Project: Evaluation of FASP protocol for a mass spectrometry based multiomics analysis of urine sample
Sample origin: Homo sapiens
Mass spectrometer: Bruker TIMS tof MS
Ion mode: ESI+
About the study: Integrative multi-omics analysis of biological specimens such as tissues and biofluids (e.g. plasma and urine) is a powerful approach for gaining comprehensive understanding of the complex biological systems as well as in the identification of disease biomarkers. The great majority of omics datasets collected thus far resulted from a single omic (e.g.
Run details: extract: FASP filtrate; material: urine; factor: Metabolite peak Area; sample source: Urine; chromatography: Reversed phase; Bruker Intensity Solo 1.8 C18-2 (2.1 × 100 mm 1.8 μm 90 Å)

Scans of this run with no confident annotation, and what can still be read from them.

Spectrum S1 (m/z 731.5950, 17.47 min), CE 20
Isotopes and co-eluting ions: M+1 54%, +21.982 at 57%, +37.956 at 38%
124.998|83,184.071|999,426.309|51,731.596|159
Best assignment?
Ion formula C41H84N2O6P+; adduct and structure open. This scan alone may not settle the call.
Annotated peaks: 184.071 = C5H15NO4P+ | 731.596 = C41H84N2O6P+ precursor

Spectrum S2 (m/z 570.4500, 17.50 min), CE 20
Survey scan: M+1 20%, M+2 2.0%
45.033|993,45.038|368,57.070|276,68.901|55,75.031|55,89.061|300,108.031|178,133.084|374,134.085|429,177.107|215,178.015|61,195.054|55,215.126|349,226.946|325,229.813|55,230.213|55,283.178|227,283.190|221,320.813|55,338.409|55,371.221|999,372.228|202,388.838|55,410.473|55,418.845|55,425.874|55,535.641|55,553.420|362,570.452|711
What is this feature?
Neutral losses: NH3 to 553.420. By mass alone: 89.061 C4H9O2+, 57.070 C4H9+, 45.033 C2H5O+.

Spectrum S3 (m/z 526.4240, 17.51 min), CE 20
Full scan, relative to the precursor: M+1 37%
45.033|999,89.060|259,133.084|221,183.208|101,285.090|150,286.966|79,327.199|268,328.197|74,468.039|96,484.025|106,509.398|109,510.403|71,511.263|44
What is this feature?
Ion formula probably C27H60NO8+. This spectrum alone may not be enough to confirm it.
Annotated peaks: 45.033 = C2H5O+ | 183.208 = C13H27+ | 327.199 = C14H31O8+ | 328.197 = C13H30NO8+ | 509.398 = C27H57O8+ (NH3 lost) | 510.403 = C26H56NO8+ (CH4 lost)
Structure candidates for C27H56O8 [M+NH4]+, most likely first: CCCCCCCCCCCCCOCCOCCOCCOCCOCCOCCOCCO (6%) | CCCCCCCCCCCC(C)OCCOCCOCCOCCOCCOCCOCCO (in silico) (5%) | CC(C)CCCCCCCCCCOCCOCCOCCOCCOCCOCCOCCO (3%) | not listed (86%)

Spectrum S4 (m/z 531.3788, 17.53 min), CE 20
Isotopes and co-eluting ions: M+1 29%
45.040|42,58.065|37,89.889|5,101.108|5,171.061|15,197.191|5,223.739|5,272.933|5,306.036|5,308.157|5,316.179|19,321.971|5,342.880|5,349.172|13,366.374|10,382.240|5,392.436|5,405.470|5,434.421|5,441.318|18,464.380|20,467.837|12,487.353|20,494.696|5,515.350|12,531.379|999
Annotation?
By mass alone: 101.108 C5H13N2+, 58.065 C3H8N+.

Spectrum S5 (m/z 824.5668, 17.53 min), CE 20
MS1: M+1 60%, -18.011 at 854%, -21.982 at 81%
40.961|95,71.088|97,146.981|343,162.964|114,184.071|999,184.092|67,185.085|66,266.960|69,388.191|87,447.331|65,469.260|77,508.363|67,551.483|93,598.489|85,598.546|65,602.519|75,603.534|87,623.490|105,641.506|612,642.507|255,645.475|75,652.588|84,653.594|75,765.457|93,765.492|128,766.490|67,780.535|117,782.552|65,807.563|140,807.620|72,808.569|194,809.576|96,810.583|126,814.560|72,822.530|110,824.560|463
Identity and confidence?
Ion formula probably C44H84NNaO9P+.
Annotated peaks: 146.981 = C2H5NaO4P+ | 184.092 = C7H15NNaO3+ | 602.519 = C35H73NO4P+ | 765.492 = C41H75NaO9P+ (C3H9N lost) | 766.490 = C40H74NNaO9P+ (C4H10 lost)

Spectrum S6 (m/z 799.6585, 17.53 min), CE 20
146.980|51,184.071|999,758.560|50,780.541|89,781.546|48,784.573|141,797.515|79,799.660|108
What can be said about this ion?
Ion formula probably C46H92N2O6P+. The spectrum may be mixed.
Annotated peaks: 184.071 = C5H15NO4P+ | 799.660 = C46H92N2O6P+ precursor

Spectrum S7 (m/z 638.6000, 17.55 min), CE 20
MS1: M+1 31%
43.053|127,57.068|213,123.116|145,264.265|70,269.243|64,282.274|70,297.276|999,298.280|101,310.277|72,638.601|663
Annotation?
By mass alone: 57.068 C4H9+, 43.053 C3H7+.

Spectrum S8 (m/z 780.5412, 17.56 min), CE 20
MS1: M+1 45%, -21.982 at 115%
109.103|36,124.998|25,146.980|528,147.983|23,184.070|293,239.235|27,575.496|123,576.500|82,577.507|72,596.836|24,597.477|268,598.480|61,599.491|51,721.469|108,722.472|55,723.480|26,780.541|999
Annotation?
A weak lead: PC 34:2, C42H80NO8P, [M+Na]+.
Annotated peaks: 146.980 = C2H5NaO4P+ | 239.235 = C16H31O+ | 721.469 = C39H71NaO8P+ (C3H9N lost) | 722.472 = C38H70NNaO8P+ (C4H10 lost) | 780.541 = C42H80NNaO8P+ precursor

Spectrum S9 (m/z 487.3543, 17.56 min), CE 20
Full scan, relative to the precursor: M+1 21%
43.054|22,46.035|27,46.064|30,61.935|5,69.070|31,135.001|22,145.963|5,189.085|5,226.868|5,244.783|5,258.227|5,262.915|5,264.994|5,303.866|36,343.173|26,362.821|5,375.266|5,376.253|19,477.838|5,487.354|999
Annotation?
By mass alone: 69.070 C5H9+, 46.064 C2H8N+, 43.054 C3H7+.

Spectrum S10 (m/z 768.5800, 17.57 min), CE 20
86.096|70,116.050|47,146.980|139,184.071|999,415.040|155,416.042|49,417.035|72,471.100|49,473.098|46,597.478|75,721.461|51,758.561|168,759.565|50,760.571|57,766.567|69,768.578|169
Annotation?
Ion formula probably C44H83NO7P+. The spectrum may be mixed.
Annotated peaks: 86.096 = C5H12N+ | 116.050 = C8H6N+ | 184.071 = C5H15NO4P+ | 597.478 = C32H70O7P+ | 768.578 = C44H83NO7P+ precursor

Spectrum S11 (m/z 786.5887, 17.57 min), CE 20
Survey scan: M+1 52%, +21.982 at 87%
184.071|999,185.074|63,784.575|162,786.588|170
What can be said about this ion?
Ion formula C44H85NO8P+; adduct and structure open. Likely class: Glycerophospholipids. This scan alone may not settle the call.
Annotated peaks: 184.071 = C5H15NO4P+ | 786.588 = C44H85NO8P+ precursor

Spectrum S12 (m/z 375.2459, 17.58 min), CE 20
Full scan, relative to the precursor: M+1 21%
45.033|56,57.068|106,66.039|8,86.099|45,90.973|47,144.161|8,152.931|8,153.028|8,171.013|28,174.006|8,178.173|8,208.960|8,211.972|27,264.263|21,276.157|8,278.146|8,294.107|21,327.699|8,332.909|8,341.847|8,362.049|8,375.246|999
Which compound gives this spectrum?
By mass alone: 57.068 C4H9+, 45.033 C2H5O+.

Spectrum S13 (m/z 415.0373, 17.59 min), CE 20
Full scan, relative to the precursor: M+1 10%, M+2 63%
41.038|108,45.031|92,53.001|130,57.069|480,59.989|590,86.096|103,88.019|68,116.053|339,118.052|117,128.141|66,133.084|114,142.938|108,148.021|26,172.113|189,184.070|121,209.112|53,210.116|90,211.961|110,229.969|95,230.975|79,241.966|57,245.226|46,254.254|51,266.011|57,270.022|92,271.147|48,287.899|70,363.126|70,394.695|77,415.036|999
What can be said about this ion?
Tentative formulas, best first: C14H17N4O5P2S+ (score 0.09, explains 88%). Neutral losses: C8H13NO5 to 211.961. By mass alone: 128.141 C8H18N+, 86.096 C5H12N+, 57.069 C4H9+, 45.031 C2H5O+, 41.038 C3H5+.

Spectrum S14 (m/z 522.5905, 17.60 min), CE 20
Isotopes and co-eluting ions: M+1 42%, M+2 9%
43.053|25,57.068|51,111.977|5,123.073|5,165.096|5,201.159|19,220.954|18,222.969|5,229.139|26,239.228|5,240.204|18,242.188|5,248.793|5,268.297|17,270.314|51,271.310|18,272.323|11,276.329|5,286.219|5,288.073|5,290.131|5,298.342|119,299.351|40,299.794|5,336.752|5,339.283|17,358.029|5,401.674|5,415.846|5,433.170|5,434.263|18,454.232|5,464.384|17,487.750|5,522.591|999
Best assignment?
Ion formula probably C36H76N+. This scan alone may not settle the call.
Annotated peaks: 43.053 = C3H7+ | 57.068 = C4H9+ | 268.297 = C18H38N+ | 270.314 = C18H40N+ | 298.342 = C20H44N+ | 522.591 = C36H76N+ precursor
Structure candidates for C36H76N [M]+, most likely first: hexadecyl-dimethyl-octadecylazanium, CCCCCCCCCCCCCCCCCC[N+](C)(C)CCCCCCCCCCCCCCCC (10%) | hexadecan-2-yl-dimethyl-octadecylazanium, CCCCCCCCCCCCCCCCCC[N+](C)(C)C(C)CCCCCCCCCCCCCC (3%) | hexadecyl-dimethyl-octadecan-2-ylazanium, CCCCCCCCCCCCCCCCC(C)[N+](C)(C)CCCCCCCCCCCCCCCC (3%) | not listed (84%)

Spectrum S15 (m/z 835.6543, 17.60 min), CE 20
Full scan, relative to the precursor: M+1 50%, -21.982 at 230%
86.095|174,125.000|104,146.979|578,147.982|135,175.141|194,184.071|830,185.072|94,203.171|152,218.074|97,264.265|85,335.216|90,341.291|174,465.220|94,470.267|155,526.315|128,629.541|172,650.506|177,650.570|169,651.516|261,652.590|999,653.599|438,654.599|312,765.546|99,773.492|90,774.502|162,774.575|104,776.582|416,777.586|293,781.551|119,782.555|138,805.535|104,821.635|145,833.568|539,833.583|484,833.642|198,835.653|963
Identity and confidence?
Ion formula probably C47H93N2NaO6P+. This scan alone may not settle the call.
Annotated peaks: 86.095 = C5H12N+ | 470.267 = C22H42NNaO6P+ | 776.582 = C44H84NNaO6P+ (C3H9N lost) | 777.586 = C43H83N2NaO6P+ (C4H10 lost) | 835.653 = C47H93N2NaO6P+ precursor

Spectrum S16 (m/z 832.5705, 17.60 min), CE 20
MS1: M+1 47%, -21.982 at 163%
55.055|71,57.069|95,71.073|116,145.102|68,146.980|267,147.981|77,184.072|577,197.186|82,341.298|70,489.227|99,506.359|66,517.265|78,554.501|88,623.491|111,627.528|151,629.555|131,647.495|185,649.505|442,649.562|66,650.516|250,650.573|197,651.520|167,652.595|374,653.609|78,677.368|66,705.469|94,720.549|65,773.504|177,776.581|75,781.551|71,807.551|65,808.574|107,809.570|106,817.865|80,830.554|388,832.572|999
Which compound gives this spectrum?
Ion formula probably C46H84NNaO8P+. This scan alone may not settle the call.
Annotated peaks: 55.055 = C4H7+ | 57.069 = C4H9+ | 145.102 = C11H13+ | 146.980 = C2H5NaO4P+ | 517.265 = C27H43NaO6P+ | 773.504 = C43H75NaO8P+ (C3H9N lost) | 776.581 = C44H84NNaO6P+ (C2O2 lost) | 832.572 = C46H84NNaO8P+ precursor
